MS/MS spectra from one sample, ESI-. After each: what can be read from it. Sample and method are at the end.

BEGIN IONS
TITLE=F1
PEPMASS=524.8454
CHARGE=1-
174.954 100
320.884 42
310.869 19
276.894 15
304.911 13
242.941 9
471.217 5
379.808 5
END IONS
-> Reads as inorganic or metal-containing ion. Confidence 0.80. tR 47 s. Energy setting: 25.

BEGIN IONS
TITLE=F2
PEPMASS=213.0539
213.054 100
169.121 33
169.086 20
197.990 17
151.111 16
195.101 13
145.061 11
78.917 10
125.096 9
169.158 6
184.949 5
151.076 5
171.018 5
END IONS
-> No formula scored well. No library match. tR 52 s. Energy setting: 25.

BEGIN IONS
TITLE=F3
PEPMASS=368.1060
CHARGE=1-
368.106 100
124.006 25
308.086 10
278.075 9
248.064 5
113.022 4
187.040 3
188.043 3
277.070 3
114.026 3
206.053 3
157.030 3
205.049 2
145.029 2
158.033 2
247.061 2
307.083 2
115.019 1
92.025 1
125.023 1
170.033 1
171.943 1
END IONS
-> Mass differences fit C2H4O2 to 308.086, C6H10O5 to 206.053, C6H12O6 to 188.043. No formula scored well. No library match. tR 62 s. Energy setting: 25.

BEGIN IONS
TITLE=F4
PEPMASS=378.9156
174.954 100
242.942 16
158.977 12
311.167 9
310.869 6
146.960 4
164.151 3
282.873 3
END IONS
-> Reads as inorganic or metal-containing ion. Confidence 0.80. tR 90 s. Energy setting: 25.

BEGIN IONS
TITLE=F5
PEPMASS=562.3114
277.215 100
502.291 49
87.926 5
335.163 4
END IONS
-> Likely the lipid LPC 18:3 (C26H48NO7P, [M+HCOO]-). Confidence 0.82. tR 95 s. Energy setting: 25.
Peaks:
  m/z 277.215 C18H29O2-
  m/z 502.291 C25H45NO7P- (loss of C2H4O2)

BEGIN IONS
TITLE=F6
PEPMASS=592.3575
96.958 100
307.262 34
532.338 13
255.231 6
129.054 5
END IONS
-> Ion formula C29H55NO9P-; adduct and structure open. Much of the strong signal is not assigned to this ion. The spectrum may be mixed. tR 129 s. Energy setting: 25.

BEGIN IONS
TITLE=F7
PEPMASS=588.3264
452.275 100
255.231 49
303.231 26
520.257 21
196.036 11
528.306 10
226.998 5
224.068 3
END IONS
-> A weak lead: LPC 20:4, C28H50NO7P, [M+HCOO]-. Confidence 0.58. The spectrum may be mixed. tR 132 s. Energy setting: 25.
Peaks:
  m/z 196.036 C5H11NO5P-
  m/z 255.231 C16H31O2-
  m/z 303.231 C20H31O2-
  m/z 452.275 C21H43NO7P- (loss of C8H8O2)
  m/z 528.306 C27H47NO7P- (loss of C2H4O2)

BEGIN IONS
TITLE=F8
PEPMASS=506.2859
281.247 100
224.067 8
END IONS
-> Ion formula probably C24H45NO8P-. Confidence 0.74. The spectrum may be mixed. tR 135 s. Energy setting: 25.
Peaks:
  m/z 224.067 C7H15NO5P-
  m/z 281.247 C18H33O2-

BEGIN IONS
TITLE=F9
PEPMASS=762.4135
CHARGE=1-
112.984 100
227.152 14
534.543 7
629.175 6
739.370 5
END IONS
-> Ion formula probably C35H66NNaO13P-. This ion alone may not settle the call. Much of the strong signal is not assigned to this ion. tR 159 s. Energy setting: 25.

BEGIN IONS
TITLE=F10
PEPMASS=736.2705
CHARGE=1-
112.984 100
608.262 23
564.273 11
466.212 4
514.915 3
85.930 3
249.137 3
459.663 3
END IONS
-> Ranked ion formulas (unconfirmed): C43H41ClF2N3O4- 0.15. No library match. tR 176 s. Energy setting: 25.

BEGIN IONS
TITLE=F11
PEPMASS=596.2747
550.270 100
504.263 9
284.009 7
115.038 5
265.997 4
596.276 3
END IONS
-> No formula scored well. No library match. tR 187 s. Energy setting: 25.

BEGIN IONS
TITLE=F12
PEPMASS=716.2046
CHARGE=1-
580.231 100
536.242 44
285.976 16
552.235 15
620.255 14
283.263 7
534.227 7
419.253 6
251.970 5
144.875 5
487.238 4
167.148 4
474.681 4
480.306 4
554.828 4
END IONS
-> No formula scored well. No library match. tR 187 s. Energy setting: 25.

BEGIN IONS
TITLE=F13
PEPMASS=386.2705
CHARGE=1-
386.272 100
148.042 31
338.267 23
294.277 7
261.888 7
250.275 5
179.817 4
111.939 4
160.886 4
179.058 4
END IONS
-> [M-H]- of C21H41NO3S; probably Met-C16:0, CCCCCCCCCCCCCCCC(=O)NC(CCSC)C(=O)O or a near isomer. Class: Carboxylic acids and derivatives. Confidence 0.89. tR 189 s. Energy setting: 25.
Peaks:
  m/z 148.042 C5H10NO2S-
  m/z 338.267 C20H36NO3- (loss of CH4S)
  m/z 386.272 C21H40NO3S- (precursor)
Candidates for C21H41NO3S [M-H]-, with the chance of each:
  Met-C16:0, CCCCCCCCCCCCCCCC(=O)NC(CCSC)C(=O)O, p=89%
  not listed, p=11%

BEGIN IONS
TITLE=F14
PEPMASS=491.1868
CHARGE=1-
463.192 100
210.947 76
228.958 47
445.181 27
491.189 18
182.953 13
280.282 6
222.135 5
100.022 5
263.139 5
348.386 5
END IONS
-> Mass differences fit CO to 463.192, CH2O2 to 445.181. No formula scored well. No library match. tR 214 s. Energy setting: 25.

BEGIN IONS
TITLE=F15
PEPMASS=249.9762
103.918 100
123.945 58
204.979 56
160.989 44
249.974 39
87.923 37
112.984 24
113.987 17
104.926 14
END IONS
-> Reads as inorganic or metal-containing ion. Confidence 0.80. tR 242 s. Energy setting: 25.

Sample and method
MS platform: Thermo Q Exactive Plus Orbitrap
Sample metadata: method: negative mode, reversed phase C18; run type: pooled QC; material: Liver; chromatography: Reversed phase; ACQUITY UPLC CSH C18 (100 x 2.1mm,1.7um)
Study: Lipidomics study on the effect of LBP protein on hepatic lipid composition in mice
